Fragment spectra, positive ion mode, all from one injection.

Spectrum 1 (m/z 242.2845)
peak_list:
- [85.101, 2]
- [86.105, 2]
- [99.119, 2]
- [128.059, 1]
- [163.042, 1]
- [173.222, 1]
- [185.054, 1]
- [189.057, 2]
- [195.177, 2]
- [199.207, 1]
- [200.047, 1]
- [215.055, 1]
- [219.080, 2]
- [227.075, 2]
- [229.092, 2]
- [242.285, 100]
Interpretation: Ion formula C16H36N+; adduct and structure open. Elutes at 439 s.

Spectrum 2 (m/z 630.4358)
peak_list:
- [95.049, 3, "C6H7O+"]
- [98.061, 3, "C5H8NO+"]
- [135.116, 3, "C10H15+"]
- [145.099, 3]
- [147.115, 4]
- [149.134, 2, "C11H17+"]
- [156.086, 3]
- [157.102, 2, "C12H13+"]
- [159.072, 2]
- [159.118, 4, "C12H15+"]
- [177.166, 4]
- [189.159, 2]
- [199.150, 3, "C15H19+"]
- [201.165, 3, "C15H21+"]
- [202.097, 2]
- [213.128, 2, "C15H17O+"]
- [285.258, 3, "C21H33+"]
- [295.223, 3]
- [295.247, 3]
- [433.313, 2, "C23H45O7+"]
- [451.325, 2, "C30H43O3+"]
- [492.352, 6]
- [535.372, 3]
- [612.426, 21, "C37H58NO6+ (H2O lost)"]
- [613.427, 6]
- [627.333, 2]
- [628.429, 2]
- [630.437, 100, "precursor"]
Interpretation: Ion formula probably C37H60NO7+. This ion alone may not settle the call. (p = 0.64). Elutes at 440 s.

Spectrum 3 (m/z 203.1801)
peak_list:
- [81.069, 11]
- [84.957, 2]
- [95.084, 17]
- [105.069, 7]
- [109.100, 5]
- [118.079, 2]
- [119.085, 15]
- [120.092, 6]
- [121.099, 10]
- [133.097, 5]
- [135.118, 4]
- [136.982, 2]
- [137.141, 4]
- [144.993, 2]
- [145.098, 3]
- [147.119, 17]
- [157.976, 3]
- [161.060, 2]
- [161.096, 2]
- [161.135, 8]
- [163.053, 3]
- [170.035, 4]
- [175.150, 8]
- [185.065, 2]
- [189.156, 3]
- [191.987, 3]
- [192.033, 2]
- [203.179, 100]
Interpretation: Ion formula C15H23+; adduct and structure open. Elutes at 447 s.

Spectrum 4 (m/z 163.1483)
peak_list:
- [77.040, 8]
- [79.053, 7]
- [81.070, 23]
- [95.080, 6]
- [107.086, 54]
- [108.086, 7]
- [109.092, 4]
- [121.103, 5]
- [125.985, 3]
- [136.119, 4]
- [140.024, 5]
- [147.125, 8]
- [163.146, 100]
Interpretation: Mass differences fit C4H8 to 107.086. Formula candidates: C12H19+ (55% of fragment height). If C12H19+: peaks explained: 121.103 C9H13+, 107.086 C8H11+, 81.070 C6H9+, 79.053 C6H7+, 77.040 C6H5+. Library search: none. Elutes at 448 s.

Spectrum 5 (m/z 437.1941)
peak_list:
- [121.030, 34, "C7H5O2+"]
- [157.100, 13]
- [166.052, 15]
- [178.080, 26]
- [183.118, 21, "C14H15+"]
- [193.105, 18]
- [197.227, 14]
- [209.093, 16, "C10H13N2O3+"]
- [220.091, 15]
- [227.143, 13, "C16H19O+"]
- [229.119, 15]
- [233.079, 16, "C9H9N6O2+"]
- [233.098, 17]
- [235.080, 19]
- [235.112, 14, "C17H15O+"]
- [263.110, 14]
- [278.101, 20]
- [295.170, 13]
- [296.801, 13]
- [319.130, 15, "C17H15N6O+"]
- [333.151, 18]
- [349.146, 18]
- [351.152, 15]
- [352.164, 15, "C20H22N3O3+ (C2H3N3O lost)"]
- [377.140, 35]
- [419.184, 24, "C22H23N6O3+ (H2O lost)"]
- [435.105, 15]
- [437.195, 100, "precursor"]
Interpretation: Ion formula probably C22H25N6O4+. (p = 0.58). Elutes at 449 s.
Candidates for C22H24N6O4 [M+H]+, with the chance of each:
  COc1c(Nc2cc(NC(=O)C3CC3)ncc2C(=O)CCO)cccc1-c1ncn(C)n1 (in silico): 11%
  other: 89%

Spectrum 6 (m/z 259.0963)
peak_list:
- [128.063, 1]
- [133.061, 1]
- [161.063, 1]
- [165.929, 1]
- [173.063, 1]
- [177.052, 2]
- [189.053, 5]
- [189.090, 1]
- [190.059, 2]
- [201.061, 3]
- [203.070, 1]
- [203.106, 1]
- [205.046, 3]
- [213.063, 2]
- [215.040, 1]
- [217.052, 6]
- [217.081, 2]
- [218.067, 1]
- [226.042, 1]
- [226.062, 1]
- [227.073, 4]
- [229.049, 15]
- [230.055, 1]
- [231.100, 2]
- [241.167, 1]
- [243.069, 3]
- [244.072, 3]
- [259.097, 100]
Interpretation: Ion formula C15H15O4+; adduct and structure open. This scan alone may not settle the call. Elutes at 453 s.

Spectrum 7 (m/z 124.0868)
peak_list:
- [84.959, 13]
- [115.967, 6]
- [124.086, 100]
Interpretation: Ion formula probably C6H10N3+. This scan alone may not settle the call. Elutes at 459 s.

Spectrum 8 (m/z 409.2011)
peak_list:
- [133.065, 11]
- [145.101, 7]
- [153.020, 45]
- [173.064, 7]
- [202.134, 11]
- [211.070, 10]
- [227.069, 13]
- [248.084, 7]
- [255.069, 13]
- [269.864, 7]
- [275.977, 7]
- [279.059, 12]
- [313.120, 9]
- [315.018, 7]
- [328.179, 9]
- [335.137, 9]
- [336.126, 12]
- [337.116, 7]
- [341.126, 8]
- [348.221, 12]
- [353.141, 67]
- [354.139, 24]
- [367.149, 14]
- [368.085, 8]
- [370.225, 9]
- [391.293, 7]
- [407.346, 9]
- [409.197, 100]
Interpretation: Mass differences fit C4H8 to 353.141. No formula scored well. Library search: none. Elutes at 463 s.

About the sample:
Organism or sample type: Citrus sinensis
Mass spectrometer: maXis 4G
Preparation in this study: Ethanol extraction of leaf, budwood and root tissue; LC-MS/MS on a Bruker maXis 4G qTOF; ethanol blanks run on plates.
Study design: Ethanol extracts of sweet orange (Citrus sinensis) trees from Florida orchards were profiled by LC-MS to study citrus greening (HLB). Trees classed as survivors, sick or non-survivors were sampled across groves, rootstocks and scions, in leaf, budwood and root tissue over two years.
Setting: orchard grove
Extract: ethanol
Disease rating: 2.5
Genotype: rootstock Swingle
Material: Roots
Strain: Valencia scion
Title: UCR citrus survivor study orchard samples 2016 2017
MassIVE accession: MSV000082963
